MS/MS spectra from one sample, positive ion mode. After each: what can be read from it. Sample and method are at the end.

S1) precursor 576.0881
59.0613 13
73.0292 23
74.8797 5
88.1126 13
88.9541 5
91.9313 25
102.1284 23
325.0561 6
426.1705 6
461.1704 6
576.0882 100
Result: Low-mass fragments fit 102.1284 C6H16N+, 88.1126 C5H14N+, 73.0292 C3H5O2+. No confident formula. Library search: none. It comes off at 17.9 min.

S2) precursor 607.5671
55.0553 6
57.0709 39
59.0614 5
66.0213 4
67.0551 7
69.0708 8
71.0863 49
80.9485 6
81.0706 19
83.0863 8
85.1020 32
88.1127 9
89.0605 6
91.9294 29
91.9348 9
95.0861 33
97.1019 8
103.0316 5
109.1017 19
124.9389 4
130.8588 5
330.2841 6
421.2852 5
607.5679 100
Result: Main product ions: 95.0861 C7H11+, 85.1020 C6H13+, 71.0863 C5H11+, 57.0709 C4H9+. Likely formula C39H76O5 ([M+H-H2O]+, ion C39H75O4+). Likely class: Glycerolipids. Estimated probability 0.85. It comes off at 17.6 min.

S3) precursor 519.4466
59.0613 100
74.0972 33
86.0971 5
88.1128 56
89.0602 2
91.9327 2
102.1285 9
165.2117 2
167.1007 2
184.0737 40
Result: Low-mass fragments fit 88.1128 C5H14N+, 74.0972 C4H12N+, 59.0613 C2H7N2+. No confident formula. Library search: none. It comes off at 17.7 min.

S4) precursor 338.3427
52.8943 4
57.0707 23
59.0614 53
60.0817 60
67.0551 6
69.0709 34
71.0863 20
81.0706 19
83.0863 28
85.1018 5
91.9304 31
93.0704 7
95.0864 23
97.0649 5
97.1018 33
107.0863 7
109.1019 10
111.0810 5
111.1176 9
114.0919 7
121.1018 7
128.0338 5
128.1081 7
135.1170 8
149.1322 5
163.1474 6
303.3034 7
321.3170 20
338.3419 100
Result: Neutral losses: NH3 to 321.3170. Peaks explained: 97.1018 C7H13+, 69.0709 C5H9+, 60.0817 C3H10N+. Likely formula C22H43NO ([M+H]+, ion C22H44NO+). Estimated probability 0.81. It comes off at 17.9 min.

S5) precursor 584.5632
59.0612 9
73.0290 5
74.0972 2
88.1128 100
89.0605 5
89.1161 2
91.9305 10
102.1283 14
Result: Low-mass fragments fit 102.1283 C6H16N+, 88.1128 C5H14N+, 59.0612 C2H7N2+. Candidate ion formulas, none certain: C36H74NO4+ 0.44. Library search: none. It comes off at 17.7 min.

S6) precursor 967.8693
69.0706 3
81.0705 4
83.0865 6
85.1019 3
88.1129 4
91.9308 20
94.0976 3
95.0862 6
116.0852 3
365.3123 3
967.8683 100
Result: Composition C61H116NaO6+; not identified further. Another ion of the same compound would help confirm this. It comes off at 17.8 min.

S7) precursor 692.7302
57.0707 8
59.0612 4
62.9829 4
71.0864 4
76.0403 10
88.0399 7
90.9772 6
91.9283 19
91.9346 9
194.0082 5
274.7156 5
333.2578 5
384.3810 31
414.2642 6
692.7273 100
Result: Low-mass fragments fit 88.0399 C3H6NO2+, 76.0403 C2H6NO2+, 57.0707 C4H9+. No confident formula. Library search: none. It comes off at 17.8 min.

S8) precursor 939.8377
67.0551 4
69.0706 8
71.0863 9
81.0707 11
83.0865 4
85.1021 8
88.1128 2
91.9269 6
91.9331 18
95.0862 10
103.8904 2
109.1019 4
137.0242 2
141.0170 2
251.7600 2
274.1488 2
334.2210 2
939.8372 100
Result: Composition C59H112NaO6+; not identified further. Likely class: Glycerolipids. Another ion of the same compound would help confirm this. Estimated probability 0.97. It comes off at 17.6 min.

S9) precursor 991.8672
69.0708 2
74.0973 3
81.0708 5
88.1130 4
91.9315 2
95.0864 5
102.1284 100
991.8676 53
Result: Composition C63H116NaO6+; not identified further. Another ion of the same compound would help confirm this. Much of the strong signal is not assigned to this ion. It comes off at 17.6 min.

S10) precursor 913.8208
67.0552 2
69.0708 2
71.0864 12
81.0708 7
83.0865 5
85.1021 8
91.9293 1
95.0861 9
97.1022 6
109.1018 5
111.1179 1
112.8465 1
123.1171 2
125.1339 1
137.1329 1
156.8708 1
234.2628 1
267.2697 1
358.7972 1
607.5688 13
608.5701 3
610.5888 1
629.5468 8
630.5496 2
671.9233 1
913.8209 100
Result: Assigned ions: 629.5468 C39H74NaO4+, 97.1022 C7H13+, 95.0861 C7H11+, 85.1021 C6H13+, 81.0708 C6H9+, 71.0864 C5H11+. Best ion formula, uncertain: C57H110NaO6+. It comes off at 17.5 min.

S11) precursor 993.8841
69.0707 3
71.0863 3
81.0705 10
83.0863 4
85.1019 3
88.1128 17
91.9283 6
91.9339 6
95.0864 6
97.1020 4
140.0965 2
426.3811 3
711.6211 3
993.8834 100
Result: Composition C63H118NaO6+; not identified further. Another ion of the same compound would help confirm this. It comes off at 17.8 min.

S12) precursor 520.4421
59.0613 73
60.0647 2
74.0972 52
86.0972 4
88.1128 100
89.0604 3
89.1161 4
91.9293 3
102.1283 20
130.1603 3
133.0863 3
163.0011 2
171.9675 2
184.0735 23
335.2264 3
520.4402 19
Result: Low-mass fragments fit 88.1128 C5H14N+, 74.0972 C4H12N+, 59.0613 C2H7N2+. No confident formula. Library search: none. It comes off at 17.9 min.

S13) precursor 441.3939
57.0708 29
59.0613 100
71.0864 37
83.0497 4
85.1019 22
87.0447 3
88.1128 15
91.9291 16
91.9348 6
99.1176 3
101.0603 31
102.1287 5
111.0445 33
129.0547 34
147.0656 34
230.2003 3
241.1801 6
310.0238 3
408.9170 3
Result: Assigned ions: 147.0656 C6H11O4+, 71.0864 C5H11+. Likely formula C27H52O4 ([M+H]+, ion C27H53O4+). Estimated probability 0.90. It comes off at 17.6 min.
Chance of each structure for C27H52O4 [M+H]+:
- CCCCCCCCCCCCCOC(=O)CCCCC(=O)OCCCCCCCC (in silico), p=14%
- other, p=86%

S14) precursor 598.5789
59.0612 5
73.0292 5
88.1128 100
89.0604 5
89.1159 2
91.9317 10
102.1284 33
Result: Best ion formula, uncertain: C37H76NO4+. Estimated probability 0.62. It comes off at 17.8 min.

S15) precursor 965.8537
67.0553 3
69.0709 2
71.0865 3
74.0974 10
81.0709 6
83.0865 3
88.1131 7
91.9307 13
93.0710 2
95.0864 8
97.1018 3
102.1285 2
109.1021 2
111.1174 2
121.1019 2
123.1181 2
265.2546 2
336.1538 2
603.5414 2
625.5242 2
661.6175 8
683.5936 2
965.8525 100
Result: Composition C61H114NaO6+; not identified further. Likely class: Glycerolipids. Another ion of the same compound would help confirm this. Estimated probability 0.96. It comes off at 17.5 min.

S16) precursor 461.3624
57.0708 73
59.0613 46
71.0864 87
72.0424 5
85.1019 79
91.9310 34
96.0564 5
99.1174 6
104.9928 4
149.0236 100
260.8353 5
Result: Fragments: 149.0236 C8H5O3+, 85.1019 C6H13+, 71.0864 C5H11+. [M+H]+ of C29H48O4; a weak lead is CC(C)CCCCCCCCOC(=O)c1ccccc1C(=O)OCCCCCCCC(C)C or something close to it. Likely class: Benzene and substituted derivatives. Estimated probability 0.51. It comes off at 17.6 min.
Chance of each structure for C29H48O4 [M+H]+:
- CC(C)CCCCCCCCOC(=O)c1ccccc1C(=O)OCCCCCCCC(C)C, p=8%
- 1-O-decyl 2-O-undecyl benzene-1,2-dicarboxylate, CCCCCCCCCCCOC(=O)c1ccccc1C(=O)OCCCCCCCCCC, p=8%
- CC(C)CCCCCCCCCCOC(=O)c1ccccc1C(=O)OCCCCCC(C)C, p=5%
- 1-O-decyl 2-O-(9-methyldecyl) benzene-1,2-dicarboxylate, CCCCCCCCCCOC(=O)c1ccccc1C(=O)OCCCCCCCCC(C)C, p=4%
- 2-O-(8-methylnonyl) 1-O-undecyl benzene-1,2-dicarboxylate, CCCCCCCCCCCOC(=O)c1ccccc1C(=O)OCCCCCCCC(C)C, p=3%
- other, p=72%

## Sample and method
Sample origin: Homo sapiens
Mass spectrometer: Q-Exactive
Preparation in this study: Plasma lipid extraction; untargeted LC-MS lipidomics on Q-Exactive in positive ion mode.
Method: positive mode LC-MS, Q-Exactive
Clinical group: normal control
Material: plasma
Dataset: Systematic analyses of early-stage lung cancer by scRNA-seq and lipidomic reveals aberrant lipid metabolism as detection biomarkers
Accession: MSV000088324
